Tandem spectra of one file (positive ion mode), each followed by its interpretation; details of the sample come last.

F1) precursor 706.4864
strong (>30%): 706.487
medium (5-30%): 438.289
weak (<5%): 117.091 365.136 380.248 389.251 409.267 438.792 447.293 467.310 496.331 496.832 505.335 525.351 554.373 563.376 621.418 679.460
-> Candidate ion formulas, none certain: C40H68NO9+, score 0.12. Retention time: 12.0 min.

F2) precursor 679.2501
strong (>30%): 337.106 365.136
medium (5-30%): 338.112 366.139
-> Candidate ion formulas, none certain: C29H43O18+, score 0.09. Retention time: 12.1 min.

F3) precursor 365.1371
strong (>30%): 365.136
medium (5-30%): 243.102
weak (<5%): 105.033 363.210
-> Tentatively Di(propylene glycol) dibenzoate, CC(COCC(C)OC(=O)c1ccccc1)OC(=O)c1ccccc1 or a related isomer (C20H22O5, [M+Na]+). Estimated probability 0.70. Retention time: 12.0 min.
Chance of each structure for C20H22O5 [M+Na]+: Di(propylene glycol) dibenzoate, CC(COCC(C)OC(=O)c1ccccc1)OC(=O)c1ccccc1: 0.23; [2-(benzoyloxymethyl)-2-(hydroxymethyl)butyl] benzoate, CCC(CO)(COC(=O)c1ccccc1)COC(=O)c1ccccc1: 0.11; 3-(3-benzoyloxypropoxy)propyl benzoate, O=C(OCCCOCCCOC(=O)c1ccccc1)c1ccccc1: 0.07; 1-(1-benzoyloxypropoxy)propyl benzoate, CCC(OC(=O)c1ccccc1)OC(CC)OC(=O)c1ccccc1: 0.05; 2-(2-benzoyloxypropoxy)propyl benzoate, CC(COC(=O)c1ccccc1)OCC(C)OC(=O)c1ccccc1: 0.04; other: 0.50

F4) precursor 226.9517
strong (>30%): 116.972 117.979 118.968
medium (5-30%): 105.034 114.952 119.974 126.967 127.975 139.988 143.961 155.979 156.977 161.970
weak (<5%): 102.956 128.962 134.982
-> Likely inorganic or metal-containing ion. Estimated probability 0.80. Retention time: 12.2 min.

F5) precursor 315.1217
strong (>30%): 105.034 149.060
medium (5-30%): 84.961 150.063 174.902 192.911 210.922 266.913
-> Likely Diethylene glycol dibenzoate, O=C(OCCOCCOC(=O)c1ccccc1)c1ccccc1 (C18H18O5, [M+H]+). This scan alone may not settle the call. Estimated probability 0.75. Retention time: 12.4 min.
Chance of each structure for C18H18O5 [M+H]+: Diethylene glycol dibenzoate, O=C(OCCOCCOC(=O)c1ccccc1)c1ccccc1: 0.75; other: 0.25
Assigned peaks: 149.060 = C9H9O2+ (C9H10O3 lost); 105.034 = C7H5O+ benzoyl

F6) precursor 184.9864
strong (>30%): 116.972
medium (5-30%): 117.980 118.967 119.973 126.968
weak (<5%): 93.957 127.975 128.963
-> Likely inorganic or metal-containing ion. Estimated probability 0.80. Retention time: 11.7 min.

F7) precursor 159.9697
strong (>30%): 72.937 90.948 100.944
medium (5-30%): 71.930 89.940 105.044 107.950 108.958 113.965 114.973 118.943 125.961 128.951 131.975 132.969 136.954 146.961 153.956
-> Likely inorganic or metal-containing ion. Estimated probability 0.80. Retention time: 12.5 min.

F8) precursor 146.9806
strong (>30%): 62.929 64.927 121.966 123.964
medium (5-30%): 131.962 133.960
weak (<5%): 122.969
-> Likely inorganic or metal-containing ion. Estimated probability 0.80. Retention time: 12.2 min.

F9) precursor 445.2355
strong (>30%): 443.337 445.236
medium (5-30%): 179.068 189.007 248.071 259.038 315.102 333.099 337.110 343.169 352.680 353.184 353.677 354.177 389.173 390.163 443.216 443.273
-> Best ion formula, uncertain: C20H39NaO7P+. Another ion of the same compound would help confirm this. Much of the strong signal is not assigned to this ion. Retention time: 11.4 min.

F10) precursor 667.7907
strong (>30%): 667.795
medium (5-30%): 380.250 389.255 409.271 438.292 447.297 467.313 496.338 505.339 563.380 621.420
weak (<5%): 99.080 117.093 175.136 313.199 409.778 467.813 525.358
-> Small ions: 117.093 C6H13O2+. Retention time: 11.2 min.

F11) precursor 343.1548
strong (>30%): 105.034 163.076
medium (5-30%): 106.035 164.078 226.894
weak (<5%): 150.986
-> Tentatively Di(propylene glycol) dibenzoate, CC(COCC(C)OC(=O)c1ccccc1)OC(=O)c1ccccc1 (C20H22O5, [M+H]+). Class: Benzene and substituted derivatives. Estimated probability 0.60. Retention time: 12.5 min.
Chance of each structure for C20H22O5 [M+H]+: Di(propylene glycol) dibenzoate, CC(COCC(C)OC(=O)c1ccccc1)OC(=O)c1ccccc1: 0.60; 2-(2-benzoyloxypropoxy)propyl benzoate, CC(COC(=O)c1ccccc1)OCC(C)OC(=O)c1ccccc1: 0.11; 3-(3-benzoyloxypropoxy)propyl benzoate, O=C(OCCCOCCCOC(=O)c1ccccc1)c1ccccc1: 0.10; 2-(1-benzoyloxypropan-2-yloxy)propyl benzoate, CC(COC(=O)c1ccccc1)OC(C)COC(=O)c1ccccc1: 0.09; other: 0.10
Assigned peaks: 163.076 = C10H11O2+ (C10H12O3 lost); 105.034 = C7H5O+

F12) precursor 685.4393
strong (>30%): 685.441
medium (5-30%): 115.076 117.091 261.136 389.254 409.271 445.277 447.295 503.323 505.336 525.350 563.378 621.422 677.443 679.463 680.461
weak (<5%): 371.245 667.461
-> Best ion formula, uncertain: C42H63NaO4P+. Another ion of the same compound would help confirm this. Retention time: 11.4 min.

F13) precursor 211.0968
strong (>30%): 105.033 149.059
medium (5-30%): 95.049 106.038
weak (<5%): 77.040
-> Likely 2-(2-Hydroxyethoxy)ethyl benzoate, O=C(OCCOCCO)c1ccccc1 (C11H14O4, [M+H]+). Class: Benzene and substituted derivatives. Estimated probability 0.74. Retention time: 12.5 min.
Chance of each structure for C11H14O4 [M+H]+: 2-(2-Hydroxyethoxy)ethyl benzoate, O=C(OCCOCCO)c1ccccc1: 0.74; other: 0.26
Assigned peaks: 149.059 = C9H9O2+ (C2H6O2 lost); 105.033 = C7H5O+ benzoyl; 95.049 = C6H7O+ (C5H8O3 lost); 77.040 = C6H5+ phenyl

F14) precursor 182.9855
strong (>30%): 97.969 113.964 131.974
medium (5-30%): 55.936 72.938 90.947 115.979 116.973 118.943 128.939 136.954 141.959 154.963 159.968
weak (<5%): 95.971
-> Likely inorganic or metal-containing ion. Estimated probability 0.80. Retention time: 12.5 min.

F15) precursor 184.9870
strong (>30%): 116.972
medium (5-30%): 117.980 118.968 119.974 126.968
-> Likely inorganic or metal-containing ion. Estimated probability 0.80. Retention time: 11.2 min.

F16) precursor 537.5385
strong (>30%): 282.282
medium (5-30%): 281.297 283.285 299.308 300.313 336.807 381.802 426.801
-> Tentatively N-[2-(hexadecanoylamino)ethyl]hexadecanamide, CCCCCCCCCCCCCCCC(=O)NCCNC(=O)CCCCCCCCCCCCCCC or a related isomer (C34H68N2O2, [M+H]+). Class: Fatty Acyls. Estimated probability 0.66. Retention time: 11.3 min.
Chance of each structure for C34H68N2O2 [M+H]+: N-[2-(hexadecanoylamino)ethyl]hexadecanamide, CCCCCCCCCCCCCCCC(=O)NCCNC(=O)CCCCCCCCCCCCCCC: 0.66; other: 0.34
Assigned peaks: 299.308 = C18H39N2O+; 282.282 = C18H36NO+; 281.297 = C18H37N2+

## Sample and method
Organism or sample type: Homo sapiens
Mass spectrometer: maXis
Preparation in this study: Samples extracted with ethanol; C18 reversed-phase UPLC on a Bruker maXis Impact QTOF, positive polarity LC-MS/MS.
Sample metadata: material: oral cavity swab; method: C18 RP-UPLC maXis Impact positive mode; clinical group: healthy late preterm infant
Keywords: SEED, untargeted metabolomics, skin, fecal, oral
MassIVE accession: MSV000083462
